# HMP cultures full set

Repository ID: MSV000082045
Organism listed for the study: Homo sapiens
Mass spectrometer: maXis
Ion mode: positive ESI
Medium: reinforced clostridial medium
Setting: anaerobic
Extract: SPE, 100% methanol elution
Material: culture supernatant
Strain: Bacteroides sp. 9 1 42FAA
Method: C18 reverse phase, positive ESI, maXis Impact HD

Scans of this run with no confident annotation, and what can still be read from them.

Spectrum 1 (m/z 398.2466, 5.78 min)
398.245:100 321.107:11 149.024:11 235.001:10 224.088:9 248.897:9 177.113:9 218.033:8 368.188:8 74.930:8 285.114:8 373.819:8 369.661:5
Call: Best ion formula, uncertain: C26H33NNaO+. This ion alone may not settle the call.

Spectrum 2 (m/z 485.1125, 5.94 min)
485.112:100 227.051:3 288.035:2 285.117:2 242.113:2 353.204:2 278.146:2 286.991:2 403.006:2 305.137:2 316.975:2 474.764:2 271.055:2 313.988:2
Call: Best ion formula, uncertain: C23H21F3N2NaO3S+. This ion alone may not settle the call.

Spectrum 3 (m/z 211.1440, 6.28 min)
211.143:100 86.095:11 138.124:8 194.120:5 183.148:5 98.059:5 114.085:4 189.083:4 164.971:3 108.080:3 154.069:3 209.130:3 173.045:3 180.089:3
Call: C11H19N2O2+; most likely C11H18N2O2 as [M+H]+. No structure assigned.

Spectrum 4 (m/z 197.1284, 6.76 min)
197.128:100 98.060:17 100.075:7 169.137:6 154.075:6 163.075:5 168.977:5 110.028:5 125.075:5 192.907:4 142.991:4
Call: C10H17N2O2+; most likely C10H16N2O2 as [M+H]+. No structure assigned.

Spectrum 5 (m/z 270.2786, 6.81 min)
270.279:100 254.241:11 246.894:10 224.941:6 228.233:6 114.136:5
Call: Best ion formula, uncertain: C17H36NO+.

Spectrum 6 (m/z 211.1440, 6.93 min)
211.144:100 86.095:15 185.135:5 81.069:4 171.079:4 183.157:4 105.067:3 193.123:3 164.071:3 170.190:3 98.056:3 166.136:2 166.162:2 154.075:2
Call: C11H19N2O2+; most likely C11H18N2O2 as [M+H]+. No structure assigned.

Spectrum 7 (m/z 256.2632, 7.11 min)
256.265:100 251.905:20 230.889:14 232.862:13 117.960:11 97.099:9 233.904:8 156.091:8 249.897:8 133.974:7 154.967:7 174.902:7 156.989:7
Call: Best ion formula, uncertain: C16H34NO+. This scan alone may not settle the call.

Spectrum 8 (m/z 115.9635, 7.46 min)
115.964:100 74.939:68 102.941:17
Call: Reads as inorganic or metal-containing ion. This scan alone may not settle the call.

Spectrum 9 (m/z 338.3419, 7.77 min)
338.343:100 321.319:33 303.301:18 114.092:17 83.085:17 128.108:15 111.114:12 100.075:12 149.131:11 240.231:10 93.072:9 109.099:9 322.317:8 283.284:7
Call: The ion is C22H44NO+.

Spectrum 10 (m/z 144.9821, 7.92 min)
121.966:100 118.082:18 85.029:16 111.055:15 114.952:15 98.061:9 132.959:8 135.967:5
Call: Best ion formula, uncertain: C5H2N2NaS+. This scan alone may not settle the call. Much of the strong signal is not assigned to this ion.

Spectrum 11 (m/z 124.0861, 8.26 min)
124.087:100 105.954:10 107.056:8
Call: The ion is C6H10N3+. This scan alone may not settle the call.

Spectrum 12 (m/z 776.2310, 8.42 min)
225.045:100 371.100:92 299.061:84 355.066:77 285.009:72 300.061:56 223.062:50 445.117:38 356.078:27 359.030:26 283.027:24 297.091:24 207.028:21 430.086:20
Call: Reads as siloxane background ion. This scan alone may not settle the call.

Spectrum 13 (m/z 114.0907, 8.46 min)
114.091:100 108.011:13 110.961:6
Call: The ion is C6H12NO+.

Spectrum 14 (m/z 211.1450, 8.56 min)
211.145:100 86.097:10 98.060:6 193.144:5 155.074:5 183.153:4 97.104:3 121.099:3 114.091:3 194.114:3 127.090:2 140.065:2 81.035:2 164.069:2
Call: C11H19N2O2+; most likely C11H18N2O2 as [M+H]+. No structure assigned.

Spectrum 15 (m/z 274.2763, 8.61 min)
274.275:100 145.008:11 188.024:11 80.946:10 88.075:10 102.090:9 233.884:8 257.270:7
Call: Best ion formula, uncertain: C16H36NO2+. This scan alone may not settle the call.

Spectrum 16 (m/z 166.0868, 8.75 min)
120.080:100[C8H10N+ phenylalanine immonium] 166.086:41[precursor] 124.086:36 121.085:25 152.961:7 139.111:6 125.083:5 131.045:5 122.991:3
Call: [M+H]+ of C9H11NO2, probably Phenylalanine, NC(Cc1ccccc1)C(=O)O.
Candidates for C9H11NO2 [M+H]+, with the chance of each: Phenylalanine, NC(Cc1ccccc1)C(=O)O: 88%; other: 12%

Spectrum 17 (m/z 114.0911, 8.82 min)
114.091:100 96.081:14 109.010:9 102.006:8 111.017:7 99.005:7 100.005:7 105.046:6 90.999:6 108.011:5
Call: The ion is C6H12NO+.

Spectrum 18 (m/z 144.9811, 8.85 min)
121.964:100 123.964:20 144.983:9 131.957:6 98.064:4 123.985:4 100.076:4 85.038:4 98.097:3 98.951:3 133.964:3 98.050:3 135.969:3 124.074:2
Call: Reads as inorganic or metal-containing ion.

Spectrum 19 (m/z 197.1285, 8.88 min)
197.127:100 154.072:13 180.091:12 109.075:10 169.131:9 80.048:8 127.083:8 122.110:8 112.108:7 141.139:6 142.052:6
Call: C10H17N2O2+; most likely C10H16N2O2 as [M+H]+. No structure assigned.

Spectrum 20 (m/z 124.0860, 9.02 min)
124.086:100[precursor] 80.049:8[C5H6N+ (loss of CH4N2)] 83.055:8
Call: C6H10N3+; most likely C6H9N3 as [M+H]+. No structure assigned. This scan alone may not settle the call.
Candidates for C6H9N3 [M+H]+, with the chance of each: 2,5-dimethylpyrimidin-4-amine, Cc1ncc(C)c(N)n1: 31%; 2-amino-4,6-dimethylpyrimidine, Cc1cc(C)nc(N)n1: 16%; 3,3'-Iminobispropanenitrile, N#CCCNCCC#N: 4%; other: 49%

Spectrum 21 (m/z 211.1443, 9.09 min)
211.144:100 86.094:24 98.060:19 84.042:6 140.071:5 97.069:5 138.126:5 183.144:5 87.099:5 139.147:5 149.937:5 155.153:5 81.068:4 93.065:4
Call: The ion is C11H19N2O2+.

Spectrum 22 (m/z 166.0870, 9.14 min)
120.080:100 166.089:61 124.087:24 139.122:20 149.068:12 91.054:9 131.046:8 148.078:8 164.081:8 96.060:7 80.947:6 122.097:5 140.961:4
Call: Formula candidates: C9H12NO2+ 0.88. If right, neutral C9H11NO2, [M+H]+. Assuming C9H12NO2+: peaks explained: 122.097 C8H12N+, 120.080 C8H10N+, 91.054 C7H7+.

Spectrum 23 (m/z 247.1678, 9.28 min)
124.086:100[C6H10N3+ (loss of C6H9N3)] 80.947:37 165.119:20 189.111:11 81.069:10[C6H9+ (loss of C6H10N6)] 237.885:8 98.061:7 148.970:7 135.967:7 155.079:7 219.158:7 148.089:5
Call: Best ion formula, uncertain: C12H19N6+. This scan alone may not settle the call.

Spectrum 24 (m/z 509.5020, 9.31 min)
254.247:100[C16H32NO+] 282.280:85[C18H36NO+] 271.274:65[C16H35N2O+] 509.502:61[precursor] 281.296:42[C18H37N2+] 299.307:33 253.263:29[C16H33N2+] 255.251:19 300.310:17 272.278:14 283.281:10 491.496:8 310.303:7 327.343:6
Call: Tentatively N-[2-(tetradecanoylamino)ethyl]hexadecanamide, CCCCCCCCCCCCCCCC(=O)NCCNC(=O)CCCCCCCCCCCCC or a related isomer (C32H64N2O2, [M+H]+). This scan alone may not settle the call.
Candidates for C32H64N2O2 [M+H]+, with the chance of each: N-[2-(tetradecanoylamino)ethyl]hexadecanamide, CCCCCCCCCCCCCCCC(=O)NCCNC(=O)CCCCCCCCCCCCC: 53%; other: 47%

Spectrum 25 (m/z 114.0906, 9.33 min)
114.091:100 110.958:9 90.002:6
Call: Best ion formula, uncertain: C6H12NO+. This scan alone may not settle the call.

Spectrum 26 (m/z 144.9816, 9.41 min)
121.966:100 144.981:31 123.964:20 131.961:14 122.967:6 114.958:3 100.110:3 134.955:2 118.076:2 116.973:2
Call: Reads as inorganic or metal-containing ion.

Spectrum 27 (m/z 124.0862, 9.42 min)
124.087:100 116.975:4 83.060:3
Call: Best ion formula, uncertain: C6H10N3+. This scan alone may not settle the call.

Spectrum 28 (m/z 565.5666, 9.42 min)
310.311:100[C20H40NO+] 282.279:95[C18H36NO+] 565.567:90[precursor] 299.306:49[C18H39N2O+] 327.337:48[C20H43N2O+] 309.328:34 281.295:21[C18H37N2+] 283.284:19 328.339:14 311.317:12 300.307:8 312.303:3 547.561:2 383.031:2
Call: [M+H]+ of C36H72N2O2; probably N-[2-(hexadecanoylamino)ethyl]octadecanamide, CCCCCCCCCCCCCCCCCC(=O)NCCNC(=O)CCCCCCCCCCCCCCC or a near isomer.
Candidates for C36H72N2O2 [M+H]+, with the chance of each: N-[2-(hexadecanoylamino)ethyl]octadecanamide, CCCCCCCCCCCCCCCCCC(=O)NCCNC(=O)CCCCCCCCCCCCCCC: 72%; other: 28%

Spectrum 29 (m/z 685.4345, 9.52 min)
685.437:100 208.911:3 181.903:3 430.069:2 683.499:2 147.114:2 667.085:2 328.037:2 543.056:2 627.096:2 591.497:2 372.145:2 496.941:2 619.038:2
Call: The ion is C42H63NaO4P+. This ion alone may not settle the call.
